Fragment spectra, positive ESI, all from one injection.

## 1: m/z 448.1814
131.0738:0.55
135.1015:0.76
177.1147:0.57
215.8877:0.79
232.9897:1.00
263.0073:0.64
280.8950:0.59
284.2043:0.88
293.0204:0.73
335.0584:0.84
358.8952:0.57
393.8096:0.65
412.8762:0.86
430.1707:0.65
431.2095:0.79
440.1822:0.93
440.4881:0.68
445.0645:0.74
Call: Precursor loses H2O to 430.1707. Low-mass fragments fit 135.1015 C6H15O3+. No formula scored well. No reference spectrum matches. Elutes at 4.2 min.

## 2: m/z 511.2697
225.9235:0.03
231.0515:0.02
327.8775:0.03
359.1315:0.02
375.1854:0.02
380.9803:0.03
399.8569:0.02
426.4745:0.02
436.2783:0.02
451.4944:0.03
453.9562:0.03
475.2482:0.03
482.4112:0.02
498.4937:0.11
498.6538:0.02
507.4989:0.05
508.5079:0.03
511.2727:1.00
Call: Ion formula C21H44NaO12+; adduct and structure open. Another ion of the same compound would help confirm this. Elutes at 2.6 min.

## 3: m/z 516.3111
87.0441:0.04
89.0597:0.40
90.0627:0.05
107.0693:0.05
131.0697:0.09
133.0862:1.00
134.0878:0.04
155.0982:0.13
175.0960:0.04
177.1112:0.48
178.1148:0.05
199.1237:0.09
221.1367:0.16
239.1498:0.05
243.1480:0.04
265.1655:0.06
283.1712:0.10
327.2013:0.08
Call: Low-mass fragments fit 107.0693 C4H11O3+, 89.0597 C4H9O2+. Possible markers: 89.0597 (polyethylene glycol unit). Candidate ion formulas, none certain: C26H47NO7P+ (score 0.32, explains 90%). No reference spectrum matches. Elutes at 3.5 min.

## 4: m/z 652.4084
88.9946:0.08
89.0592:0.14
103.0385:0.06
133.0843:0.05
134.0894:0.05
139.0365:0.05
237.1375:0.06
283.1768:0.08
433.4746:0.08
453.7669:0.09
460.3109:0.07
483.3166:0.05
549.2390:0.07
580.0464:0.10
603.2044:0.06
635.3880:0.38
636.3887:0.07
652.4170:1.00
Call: Ion formula C28H62NO15+; adduct and structure open. This scan alone may not settle the call. Elutes at 3.0 min.

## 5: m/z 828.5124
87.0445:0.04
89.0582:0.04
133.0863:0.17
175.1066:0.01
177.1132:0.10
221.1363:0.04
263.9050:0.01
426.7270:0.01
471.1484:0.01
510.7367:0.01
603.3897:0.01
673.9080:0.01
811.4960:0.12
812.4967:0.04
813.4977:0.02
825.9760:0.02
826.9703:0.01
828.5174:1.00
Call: Likely OCCOCCOCCOCCOCCOCCOCCOCCOCCOCCOCCOCCOCCOCCOCCOCCOCCOCCO (C36H74O19, [M+NH4]+). Elutes at 3.3 min.
Peak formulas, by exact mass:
  m/z 87.0445 C4H7O2+
  m/z 89.0582 C4H9O2+ (*CCOCCO)
  m/z 133.0863 C6H13O3+ (*CCOCCOCCO)
  m/z 177.1132 C8H17O4+ (*CCOCCOCCOCCO)
  m/z 221.1363 C10H21O5+ (*CCOCCOCCOCCOCCO)
  m/z 603.3897 C28H59O13+
  m/z 811.4960 C36H75O19+
  m/z 828.5174 C36H78NO19+ precursor
Chance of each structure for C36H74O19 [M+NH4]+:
  OCCOCCOCCOCCOCCOCCOCCOCCOCCOCCOCCOCCOCCOCCOCCOCCOCCOCCO, p=0.70
  none of these, p=0.30

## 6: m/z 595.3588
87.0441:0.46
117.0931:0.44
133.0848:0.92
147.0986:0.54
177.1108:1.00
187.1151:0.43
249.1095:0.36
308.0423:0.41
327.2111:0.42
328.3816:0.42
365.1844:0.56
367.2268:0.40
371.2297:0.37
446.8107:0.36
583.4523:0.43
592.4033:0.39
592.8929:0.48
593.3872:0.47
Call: Low-mass fragments fit 87.0441 C4H7O2+. No formula scored well. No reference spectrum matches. Elutes at 4.4 min.

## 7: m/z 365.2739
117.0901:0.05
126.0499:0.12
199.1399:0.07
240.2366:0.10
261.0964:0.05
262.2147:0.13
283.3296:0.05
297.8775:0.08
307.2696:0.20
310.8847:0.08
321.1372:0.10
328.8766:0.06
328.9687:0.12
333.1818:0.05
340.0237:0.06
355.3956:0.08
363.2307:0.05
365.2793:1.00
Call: Ion formula probably C19H38N2NaO3+. This scan alone may not settle the call. Elutes at 4.6 min.

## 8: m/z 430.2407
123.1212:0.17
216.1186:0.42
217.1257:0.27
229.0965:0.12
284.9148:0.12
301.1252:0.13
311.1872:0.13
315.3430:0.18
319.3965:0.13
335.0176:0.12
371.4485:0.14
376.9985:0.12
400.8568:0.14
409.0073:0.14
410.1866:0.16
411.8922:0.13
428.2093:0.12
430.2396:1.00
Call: Ion formula probably C21H36NO8+. This scan alone may not settle the call. Some main peaks are unassigned, so the spectrum may be mixed. Elutes at 3.0 min.

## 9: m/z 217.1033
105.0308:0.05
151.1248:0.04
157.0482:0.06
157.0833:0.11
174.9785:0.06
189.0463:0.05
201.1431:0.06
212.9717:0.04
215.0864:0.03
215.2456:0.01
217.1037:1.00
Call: Precursor loses C2H4O2 to 157.0833. Low-mass fragments fit 151.1248 C9H15N2+. No formula scored well. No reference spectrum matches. Elutes at 2.9 min.

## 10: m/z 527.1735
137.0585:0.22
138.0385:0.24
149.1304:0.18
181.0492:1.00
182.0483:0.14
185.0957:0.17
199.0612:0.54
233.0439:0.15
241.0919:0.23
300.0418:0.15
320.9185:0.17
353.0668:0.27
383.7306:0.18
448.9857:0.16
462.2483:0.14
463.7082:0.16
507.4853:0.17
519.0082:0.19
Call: Ion formula probably C24H31O13+. This scan alone may not settle the call. Some main peaks are unassigned, so the spectrum may be mixed. Elutes at 3.3 min.

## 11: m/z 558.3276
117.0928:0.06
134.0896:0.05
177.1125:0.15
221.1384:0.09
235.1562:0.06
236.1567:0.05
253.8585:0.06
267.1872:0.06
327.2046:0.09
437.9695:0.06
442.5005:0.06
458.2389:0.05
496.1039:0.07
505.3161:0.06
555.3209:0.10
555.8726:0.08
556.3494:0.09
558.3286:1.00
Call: Low-mass fragments fit 117.0928 C6H13O2+. No formula scored well. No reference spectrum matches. Elutes at 4.5 min.

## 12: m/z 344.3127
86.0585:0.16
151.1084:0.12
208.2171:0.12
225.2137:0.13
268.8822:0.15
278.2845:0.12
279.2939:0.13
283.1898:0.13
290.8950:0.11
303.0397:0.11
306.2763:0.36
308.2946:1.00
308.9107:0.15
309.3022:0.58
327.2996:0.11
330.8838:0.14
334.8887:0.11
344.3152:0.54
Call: Ion formula C20H42NO3+; adduct and structure open. This scan alone may not settle the call. Elutes at 5.3 min.
Peak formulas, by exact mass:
  m/z 86.0585 C4H8NO+
  m/z 278.2845 C19H36N+
  m/z 308.2946 C20H38NO+
  m/z 344.3152 C20H42NO3+ precursor

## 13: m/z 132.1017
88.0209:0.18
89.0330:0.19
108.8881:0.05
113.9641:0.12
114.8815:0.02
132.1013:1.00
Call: Ion formula C6H14NO2+; adduct and structure open. Elutes at 4.3 min.

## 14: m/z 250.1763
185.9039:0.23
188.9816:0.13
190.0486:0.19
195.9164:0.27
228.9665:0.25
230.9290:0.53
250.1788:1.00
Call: Ion formula C13H25NNaO2+; adduct and structure open. Another ion of the same compound would help confirm this. Some main peaks are unassigned, so the spectrum may be mixed. Elutes at 4.5 min.

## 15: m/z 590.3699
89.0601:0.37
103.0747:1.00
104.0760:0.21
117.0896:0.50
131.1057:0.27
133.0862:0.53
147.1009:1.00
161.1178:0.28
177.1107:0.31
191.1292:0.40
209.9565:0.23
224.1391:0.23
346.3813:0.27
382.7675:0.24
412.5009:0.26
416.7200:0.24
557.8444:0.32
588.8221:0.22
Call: Low-mass fragments fit 89.0601 C4H9O2+. Possible markers: 89.0601 (polyethylene glycol unit). Candidate ion formulas, none certain: C33H52NO8+ (score 0.24, explains 62%). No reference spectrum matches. Elutes at 5.1 min.

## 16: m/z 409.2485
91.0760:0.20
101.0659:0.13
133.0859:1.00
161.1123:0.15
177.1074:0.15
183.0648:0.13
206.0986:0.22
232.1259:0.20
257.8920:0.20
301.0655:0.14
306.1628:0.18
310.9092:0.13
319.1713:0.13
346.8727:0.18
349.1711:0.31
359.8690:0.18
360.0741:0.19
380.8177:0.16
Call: Ion formula probably C19H37O9+. This scan alone may not settle the call. Some main peaks are unassigned, so the spectrum may be mixed. Elutes at 3.6 min.

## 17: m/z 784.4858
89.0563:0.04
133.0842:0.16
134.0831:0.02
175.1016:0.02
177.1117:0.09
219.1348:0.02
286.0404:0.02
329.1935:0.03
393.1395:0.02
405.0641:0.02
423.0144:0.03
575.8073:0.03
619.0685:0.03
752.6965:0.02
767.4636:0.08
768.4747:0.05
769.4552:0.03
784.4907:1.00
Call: Tentatively HO-PEG17-OH, OCCOCCOCCOCCOCCOCCOCCOCCOCCOCCOCCOCCOCCOCCOCCOCCOCCO or a related isomer (C34H70O18, [M+NH4]+). Elutes at 3.2 min.
Peak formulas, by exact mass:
  m/z 133.0842 C6H13O3+
  m/z 177.1117 C8H17O4+
  m/z 286.0404 C7H12NO11+
  m/z 393.1395 C16H25O11+
  m/z 767.4636 C34H71O18+
  m/z 784.4907 C34H74NO18+ precursor
Chance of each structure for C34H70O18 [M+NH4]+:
  HO-PEG17-OH, OCCOCCOCCOCCOCCOCCOCCOCCOCCOCCOCCOCCOCCOCCOCCOCCOCCO, p=0.34
  none of these, p=0.66

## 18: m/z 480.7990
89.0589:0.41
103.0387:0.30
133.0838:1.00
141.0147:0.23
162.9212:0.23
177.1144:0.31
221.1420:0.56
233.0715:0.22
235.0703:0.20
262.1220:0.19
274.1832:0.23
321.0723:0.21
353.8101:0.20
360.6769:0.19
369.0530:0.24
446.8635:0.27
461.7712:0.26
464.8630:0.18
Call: Low-mass fragments fit 103.0387 C4H7O3+, 89.0589 C4H9O2+. Possible markers: 89.0589 (polyethylene glycol unit). No formula scored well. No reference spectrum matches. Elutes at 3.4 min.

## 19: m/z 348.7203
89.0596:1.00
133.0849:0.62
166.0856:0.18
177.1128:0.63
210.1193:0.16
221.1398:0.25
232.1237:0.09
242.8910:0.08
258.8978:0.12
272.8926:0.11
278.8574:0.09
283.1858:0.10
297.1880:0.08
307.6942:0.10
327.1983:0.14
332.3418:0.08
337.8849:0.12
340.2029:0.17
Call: Low-mass fragments fit 89.0596 C4H9O2+. Possible markers: 89.0596 (polyethylene glycol unit). No formula scored well. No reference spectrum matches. Elutes at 3.1 min.

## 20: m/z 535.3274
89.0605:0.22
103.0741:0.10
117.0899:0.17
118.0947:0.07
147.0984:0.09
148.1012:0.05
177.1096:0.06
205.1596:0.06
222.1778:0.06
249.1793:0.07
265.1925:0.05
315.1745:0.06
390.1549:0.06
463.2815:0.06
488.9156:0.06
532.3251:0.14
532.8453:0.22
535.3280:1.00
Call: Low-mass fragments fit 89.0605 C4H9O2+. Possible markers: 89.0605 (polyethylene glycol unit). No formula scored well. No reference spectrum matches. Elutes at 5.1 min.

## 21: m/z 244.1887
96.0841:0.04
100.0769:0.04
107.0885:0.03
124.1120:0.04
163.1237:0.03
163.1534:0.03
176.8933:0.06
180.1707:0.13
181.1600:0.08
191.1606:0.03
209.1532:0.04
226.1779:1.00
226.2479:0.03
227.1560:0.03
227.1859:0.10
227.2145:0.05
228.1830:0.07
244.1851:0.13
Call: C13H26NO3+; most likely C13H25NO3 as [M+H]+. No structure assigned. This scan alone may not settle the call. Elutes at 4.1 min.
Peak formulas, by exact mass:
  m/z 181.1600 C12H21O+
  m/z 226.1779 C13H24NO2+

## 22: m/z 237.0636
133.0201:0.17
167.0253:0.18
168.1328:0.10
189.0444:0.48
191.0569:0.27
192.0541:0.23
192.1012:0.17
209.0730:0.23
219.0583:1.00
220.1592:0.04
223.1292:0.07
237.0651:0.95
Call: Ion formula probably C14H9N2O2+. This scan alone may not settle the call. Elutes at 2.8 min.

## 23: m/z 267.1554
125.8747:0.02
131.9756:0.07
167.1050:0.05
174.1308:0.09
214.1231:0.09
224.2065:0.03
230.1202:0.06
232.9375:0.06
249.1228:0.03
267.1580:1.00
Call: Ion formula probably C13H24NaO4+. This scan alone may not settle the call. Elutes at 3.0 min.

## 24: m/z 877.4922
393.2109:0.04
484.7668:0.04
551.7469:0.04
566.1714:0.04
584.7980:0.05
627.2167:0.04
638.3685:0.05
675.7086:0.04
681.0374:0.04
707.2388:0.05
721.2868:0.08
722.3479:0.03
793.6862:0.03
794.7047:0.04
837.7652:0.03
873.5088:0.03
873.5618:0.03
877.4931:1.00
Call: Ion formula C38H78NaO20+; adduct and structure open. Another ion of the same compound would help confirm this. Elutes at 3.3 min.

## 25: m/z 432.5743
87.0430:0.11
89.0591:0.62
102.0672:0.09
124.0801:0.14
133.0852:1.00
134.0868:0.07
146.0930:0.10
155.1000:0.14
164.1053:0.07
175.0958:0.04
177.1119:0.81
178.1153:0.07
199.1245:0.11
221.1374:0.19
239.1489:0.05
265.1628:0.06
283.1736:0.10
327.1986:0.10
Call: Low-mass fragments fit 89.0591 C4H9O2+, 87.0430 C4H7O2+. Possible markers: 89.0591 (polyethylene glycol unit). No formula scored well. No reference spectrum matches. Elutes at 3.7 min.

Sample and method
Sample origin: Homo sapiens
Mass spectrometer: maXis
Method: C18 reverse phase, ESI positive, maXis
Extract: ethanol-water 1:1
Clinical group: healthy
Material: facial skin swab
Data set: Shiseido skin samples
Accession: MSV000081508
